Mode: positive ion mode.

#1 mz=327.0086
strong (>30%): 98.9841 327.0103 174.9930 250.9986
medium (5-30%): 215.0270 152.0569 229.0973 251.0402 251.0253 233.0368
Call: Ion C9H19Cl3O4P+, likely [M+H]+ of C9H18Cl3O4P; structure open. Likely class: Organic phosphoric acids and derivatives. Estimated probability 0.86. Retention 1.6 min.
Candidates for C9H18Cl3O4P [M+H]+, with the chance of each: Tris(1-chloro-2-propyl)phosphate, CC(CCl)OP(=O)(OC(C)CCl)OC(C)CCl, p=0.14 | Tris(3-chloropropyl) phosphate, O=P(OCCCCl)(OCCCCl)OCCCCl, p=0.03 | none of these, p=0.83
Peaks: 250.9986 C6H14Cl2O4P+ | 327.0103 C9H19Cl3O4P+ (precursor)

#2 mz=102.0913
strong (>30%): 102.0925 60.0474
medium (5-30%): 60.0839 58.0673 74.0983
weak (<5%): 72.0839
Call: Ion formula probably C5H12NO+. Retention 1.6 min.

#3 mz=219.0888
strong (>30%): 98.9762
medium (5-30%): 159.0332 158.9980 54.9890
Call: Likely metal adduct ion. Estimated probability 0.71. Retention 1.6 min.

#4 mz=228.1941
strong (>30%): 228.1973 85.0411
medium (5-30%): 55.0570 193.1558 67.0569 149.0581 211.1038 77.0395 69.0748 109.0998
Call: Ion formula probably C13H26NO2+. This scan alone may not settle the call. Retention 1.6 min.

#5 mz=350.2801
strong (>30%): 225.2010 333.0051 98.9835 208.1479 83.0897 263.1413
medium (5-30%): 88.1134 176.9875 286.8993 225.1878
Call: Small ions: 88.1134 C5H14N+. Retention 1.6 min.

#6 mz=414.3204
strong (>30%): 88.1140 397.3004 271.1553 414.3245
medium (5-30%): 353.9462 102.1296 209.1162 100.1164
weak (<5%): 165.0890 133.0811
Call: Composition C23H44NO5+; not identified further. This scan alone may not settle the call. Retention 1.6 min.

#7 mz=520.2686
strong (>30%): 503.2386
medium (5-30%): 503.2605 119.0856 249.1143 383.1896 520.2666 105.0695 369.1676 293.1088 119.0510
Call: Ion formula probably C31H38NO6+. Retention 1.6 min.

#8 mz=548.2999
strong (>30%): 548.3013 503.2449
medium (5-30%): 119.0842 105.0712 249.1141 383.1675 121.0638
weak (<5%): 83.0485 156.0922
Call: Neutral losses: C2H7N to 503.2449. Small ions: 105.0712 C8H9+. Retention 1.6 min.

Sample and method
Run type: standard
Material: lipid standards
Method: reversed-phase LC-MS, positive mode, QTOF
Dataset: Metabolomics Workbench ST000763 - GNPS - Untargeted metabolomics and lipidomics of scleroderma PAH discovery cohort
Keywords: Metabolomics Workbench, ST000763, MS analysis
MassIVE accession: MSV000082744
